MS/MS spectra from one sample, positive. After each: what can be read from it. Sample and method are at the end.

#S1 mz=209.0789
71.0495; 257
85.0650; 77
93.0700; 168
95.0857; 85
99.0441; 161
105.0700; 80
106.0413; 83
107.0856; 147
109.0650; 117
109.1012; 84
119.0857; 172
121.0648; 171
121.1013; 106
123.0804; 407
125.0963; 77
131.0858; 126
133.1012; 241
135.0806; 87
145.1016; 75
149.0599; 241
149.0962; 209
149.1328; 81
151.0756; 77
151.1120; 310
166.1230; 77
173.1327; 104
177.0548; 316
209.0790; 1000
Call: Likely formula C9H14O4 ([M+Na]+, ion C9H14NaO4+). This ion alone may not settle the call. It comes off at 2.3 min.
Assigned peaks: 71.0495 C4H7O+ | 85.0650 C5H9O+ | 93.0700 C7H9+ | 95.0857 C7H11+ | 99.0441 C5H7O2+ | 105.0700 C8H9+ | 106.0413 C7H6O+• | 107.0856 C8H11+ | 109.0650 C7H9O+ | 121.0648 C8H9O+ | 123.0804 C8H11O+ | 125.0963 C8H13O+ | 135.0806 C9H11O+ | 149.0599 C9H9O2+ | 151.0756 C9H11O2+ | 209.0790 C9H14NaO4+ precursor

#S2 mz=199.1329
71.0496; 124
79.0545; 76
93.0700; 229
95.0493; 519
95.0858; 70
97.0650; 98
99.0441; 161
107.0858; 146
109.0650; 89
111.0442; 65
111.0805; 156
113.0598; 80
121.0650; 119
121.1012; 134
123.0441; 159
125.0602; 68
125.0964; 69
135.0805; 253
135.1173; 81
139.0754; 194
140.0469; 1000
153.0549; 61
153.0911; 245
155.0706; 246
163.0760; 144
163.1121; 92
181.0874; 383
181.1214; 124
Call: Likely formula C11H18O3 ([M+H]+, ion C11H19O3+). It comes off at 2.3 min.
Assigned peaks: 71.0496 C4H7O+ | 79.0545 C6H7+ | 93.0700 C7H9+ | 95.0493 C6H7O+ | 95.0858 C7H11+ | 97.0650 C6H9O+ | 99.0441 C5H7O2+ | 107.0858 C8H11+ | 109.0650 C7H9O+ | 111.0442 C6H7O2+ | 111.0805 C7H11O+ | 113.0598 C6H9O2+ | 121.0650 C8H9O+ | 121.1012 C9H13+ | 125.0602 C7H9O2+ | 125.0964 C8H13O+ | 135.0805 C9H11O+ | 135.1173 C10H15+ | 139.0754 C8H11O2+ | 153.0911 C9H13O2+ | 155.0706 C8H11O3+ | 163.1121 C11H15O+

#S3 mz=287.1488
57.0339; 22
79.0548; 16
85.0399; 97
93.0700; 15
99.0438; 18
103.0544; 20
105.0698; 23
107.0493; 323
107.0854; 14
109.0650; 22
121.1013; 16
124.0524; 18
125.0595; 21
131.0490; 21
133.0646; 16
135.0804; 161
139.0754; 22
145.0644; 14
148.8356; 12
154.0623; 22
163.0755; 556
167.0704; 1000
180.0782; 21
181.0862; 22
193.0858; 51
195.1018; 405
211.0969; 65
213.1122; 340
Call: [M+H]+ of C14H22O6; best candidate, uncertain: COc1cc(CCCO)cc(OC)c1OC(CO)CO. Class: Benzene and substituted derivatives. It comes off at 2.3 min.
Chance of each structure for C14H22O6 [M+H]+: COc1cc(CCCO)cc(OC)c1OC(CO)CO (67%) | something else (33%)
Assigned peaks: 107.0493 C7H7O+ | 135.0804 C9H11O+ | 167.0704 C9H11O3+ | 193.0858 C11H13O3+ | 195.1018 C11H15O3+ | 211.0969 C11H15O4+ | 213.1122 C11H17O4+

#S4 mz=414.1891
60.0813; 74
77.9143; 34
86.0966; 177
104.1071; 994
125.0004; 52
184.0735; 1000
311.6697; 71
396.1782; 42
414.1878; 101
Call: Tentatively the lipid LPC 8:1;O2 (C16H32NO9P, [M+H]+). It comes off at 2.1 min.
Assigned peaks: 60.0813 C3H10N+ | 86.0966 C5H12N+ | 104.1071 C5H14NO+ | 125.0004 C2H6O4P+ | 184.0735 C5H15NO4P+ | 396.1782 C16H31NO8P+ | 414.1878 C16H33NO9P+ precursor

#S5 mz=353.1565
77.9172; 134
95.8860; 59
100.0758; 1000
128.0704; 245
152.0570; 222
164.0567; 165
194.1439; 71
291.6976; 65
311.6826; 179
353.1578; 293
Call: Small ions: 164.0567 C6H6N5O+, 128.0704 C6H10NO2+, 100.0758 C5H10NO+. No formula scored well. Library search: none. It comes off at 2.1 min.

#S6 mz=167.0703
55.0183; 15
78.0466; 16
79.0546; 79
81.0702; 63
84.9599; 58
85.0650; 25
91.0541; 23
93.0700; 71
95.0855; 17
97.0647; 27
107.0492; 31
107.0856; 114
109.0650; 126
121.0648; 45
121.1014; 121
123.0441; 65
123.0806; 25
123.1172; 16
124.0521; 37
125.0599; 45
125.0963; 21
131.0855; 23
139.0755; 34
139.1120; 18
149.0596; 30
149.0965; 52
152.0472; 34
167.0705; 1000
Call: Likely formula C9H10O3 ([M+H]+, ion C9H11O3+). It comes off at 2.0 min.
Assigned peaks: 55.0183 C3H3O+ | 78.0466 C6H6+• | 79.0546 C6H7+ | 81.0702 C6H9+ | 85.0650 C5H9O+ | 91.0541 C7H7+ | 93.0700 C7H9+ | 95.0855 C7H11+ | 97.0647 C6H9O+ | 107.0492 C7H7O+ | 109.0650 C7H9O+ | 121.0648 C8H9O+ | 123.0441 C7H7O2+ | 123.0806 C8H11O+ | 124.0521 C7H8O2+• | 125.0599 C7H9O2+ | 139.0755 C8H11O2+ | 149.0596 C9H9O2+ | 152.0472 C8H8O3+• | 167.0705 C9H11O3+ precursor

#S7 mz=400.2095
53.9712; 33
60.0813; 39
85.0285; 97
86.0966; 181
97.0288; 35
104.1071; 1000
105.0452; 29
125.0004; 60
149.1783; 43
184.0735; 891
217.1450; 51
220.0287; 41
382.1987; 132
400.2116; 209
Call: Tentatively the lipid LPC 8:0;O (C16H34NO8P, [M+H]+). It comes off at 2.2 min.
Assigned peaks: 85.0285 C4H5O2+ | 86.0966 C5H12N+ | 104.1071 C5H14NO+ | 125.0004 C2H6O4P+ | 184.0735 C5H15NO4P+ | 382.1987 C16H33NO7P+ | 400.2116 C16H35NO8P+ precursor

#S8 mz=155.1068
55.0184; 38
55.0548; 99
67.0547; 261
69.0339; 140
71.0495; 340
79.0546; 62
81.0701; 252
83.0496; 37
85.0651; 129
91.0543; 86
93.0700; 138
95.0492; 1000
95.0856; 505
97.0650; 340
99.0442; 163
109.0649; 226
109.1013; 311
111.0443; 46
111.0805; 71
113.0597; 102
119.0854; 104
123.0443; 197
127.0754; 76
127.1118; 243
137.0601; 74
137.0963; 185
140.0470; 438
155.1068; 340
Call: Likely formula C9H14O2 ([M+H]+, ion C9H15O2+). It comes off at 2.3 min.
Assigned peaks: 55.0548 C4H7+ | 67.0547 C5H7+ | 69.0339 C4H5O+ | 71.0495 C4H7O+ | 79.0546 C6H7+ | 81.0701 C6H9+ | 85.0651 C5H9O+ | 91.0543 C7H7+ | 93.0700 C7H9+ | 95.0492 C6H7O+ | 95.0856 C7H11+ | 97.0650 C6H9O+ | 99.0442 C5H7O2+ | 109.0649 C7H9O+ | 109.1013 C8H13+ | 111.0443 C6H7O2+ | 111.0805 C7H11O+ | 113.0597 C6H9O2+ | 119.0854 C9H11+ | 127.0754 C7H11O2+ | 127.1118 C8H15O+ | 137.0963 C9H13O+ | 155.1068 C9H15O2+ precursor

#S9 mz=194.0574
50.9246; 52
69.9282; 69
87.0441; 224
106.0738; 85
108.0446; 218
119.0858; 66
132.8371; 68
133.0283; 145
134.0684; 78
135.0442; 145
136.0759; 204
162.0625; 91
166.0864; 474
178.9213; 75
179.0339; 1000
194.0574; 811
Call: Small ions: 108.0446 C6H6NO+, 87.0441 C4H7O2+. No formula scored well. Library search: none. It comes off at 2.1 min.

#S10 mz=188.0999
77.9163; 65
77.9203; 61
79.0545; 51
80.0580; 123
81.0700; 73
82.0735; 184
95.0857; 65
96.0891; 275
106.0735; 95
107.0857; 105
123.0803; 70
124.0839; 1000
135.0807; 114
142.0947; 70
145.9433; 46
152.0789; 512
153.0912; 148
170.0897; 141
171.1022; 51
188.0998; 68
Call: The ion is C9H15O4+. The selected precursor is its M+1 isotope peak. It comes off at 2.1 min.

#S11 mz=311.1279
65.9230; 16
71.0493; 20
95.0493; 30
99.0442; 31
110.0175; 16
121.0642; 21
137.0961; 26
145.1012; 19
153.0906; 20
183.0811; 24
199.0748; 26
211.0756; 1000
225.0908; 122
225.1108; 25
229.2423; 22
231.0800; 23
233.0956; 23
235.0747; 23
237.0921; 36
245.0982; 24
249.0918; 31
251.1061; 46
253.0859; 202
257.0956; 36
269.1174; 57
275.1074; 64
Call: Likely formula C19H18O4 ([M+H]+, ion C19H19O4+). It comes off at 2.2 min.
Chance of each structure for C19H18O4 [M+H]+: O=C1CCc2ccc(O)c(c2)-c2cc(ccc2O)CCC(=O)C1 (in silico) (11%) | O=C1C=CC(O)Cc2ccc(O)c(c2)-c2cc(ccc2O)CC1 (6%) | something else (83%)
Assigned peaks: 211.0756 C14H11O2+ | 225.0908 C15H13O2+ | 251.1061 C17H15O2+ | 253.0859 C16H13O3+ | 269.1174 C17H17O3+ | 275.1074 C19H15O2+

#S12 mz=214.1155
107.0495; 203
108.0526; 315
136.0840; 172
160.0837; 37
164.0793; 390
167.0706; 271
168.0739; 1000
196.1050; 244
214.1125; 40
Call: The ion is C11H17O4+. The selected precursor is its M+1 isotope peak. It comes off at 2.1 min.

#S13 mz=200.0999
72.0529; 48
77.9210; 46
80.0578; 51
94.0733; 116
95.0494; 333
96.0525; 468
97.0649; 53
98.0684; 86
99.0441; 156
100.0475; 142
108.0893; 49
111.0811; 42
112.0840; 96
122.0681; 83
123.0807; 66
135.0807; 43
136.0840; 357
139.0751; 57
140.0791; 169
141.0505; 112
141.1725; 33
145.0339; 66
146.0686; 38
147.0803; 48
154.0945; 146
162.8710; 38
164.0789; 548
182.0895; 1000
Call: The ion is C10H15O4+. The selected precursor is its M+1 isotope peak. It comes off at 2.0 min.

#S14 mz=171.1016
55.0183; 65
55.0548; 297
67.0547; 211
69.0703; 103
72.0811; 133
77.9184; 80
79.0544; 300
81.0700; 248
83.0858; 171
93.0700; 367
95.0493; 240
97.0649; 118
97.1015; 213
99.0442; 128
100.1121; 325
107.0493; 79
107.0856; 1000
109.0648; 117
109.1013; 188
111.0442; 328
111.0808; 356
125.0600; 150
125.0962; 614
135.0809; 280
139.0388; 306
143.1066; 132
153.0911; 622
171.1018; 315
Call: Likely formula C9H14O3 ([M+H]+, ion C9H15O3+). It comes off at 2.0 min.
Assigned peaks: 55.0183 C3H3O+ | 55.0548 C4H7+ | 67.0547 C5H7+ | 69.0703 C5H9+ | 79.0544 C6H7+ | 81.0700 C6H9+ | 83.0858 C6H11+ | 93.0700 C7H9+ | 95.0493 C6H7O+ | 97.0649 C6H9O+ | 97.1015 C7H13+ | 99.0442 C5H7O2+ | 107.0493 C7H7O+ | 107.0856 C8H11+ | 109.0648 C7H9O+ | 109.1013 C8H13+ | 111.0442 C6H7O2+ | 111.0808 C7H11O+ | 125.0600 C7H9O2+ | 125.0962 C8H13O+ | 135.0809 C9H11O+ | 143.1066 C8H15O2+ | 153.0911 C9H13O2+ | 171.1018 C9H15O3+ precursor

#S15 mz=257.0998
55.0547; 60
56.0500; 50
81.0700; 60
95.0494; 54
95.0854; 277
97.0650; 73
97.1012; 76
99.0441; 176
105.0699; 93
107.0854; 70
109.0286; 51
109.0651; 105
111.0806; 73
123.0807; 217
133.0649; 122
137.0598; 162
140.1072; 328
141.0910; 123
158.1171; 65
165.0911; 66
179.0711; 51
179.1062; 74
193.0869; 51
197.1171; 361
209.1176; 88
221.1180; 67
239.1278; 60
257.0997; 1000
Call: Likely formula C10H18O6 ([M+Na]+, ion C10H18NaO6+). Class: Hydroxy acids and derivatives. This ion alone may not settle the call. It comes off at 2.1 min.
Assigned peaks: 55.0547 C4H7+ | 81.0700 C6H9+ | 95.0494 C6H7O+ | 95.0854 C7H11+ | 97.0650 C6H9O+ | 97.1012 C7H13+ | 99.0441 C5H7O2+ | 105.0699 C8H9+ | 107.0854 C8H11+ | 109.0286 C6H5O2+ | 109.0651 C7H9O+ | 111.0806 C7H11O+ | 123.0807 C8H11O+ | 133.0649 C9H9O+ | 137.0598 C8H9O2+ | 141.0910 C8H13O2+ | 165.0911 C10H13O2+ | 179.0711 C10H11O3+ | 257.0997 C10H18NaO6+ precursor

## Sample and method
Organism: Homo sapiens
MS platform: Q Exactive
Run details: material: skin swab
Data set: Pharm vs Control Skin study
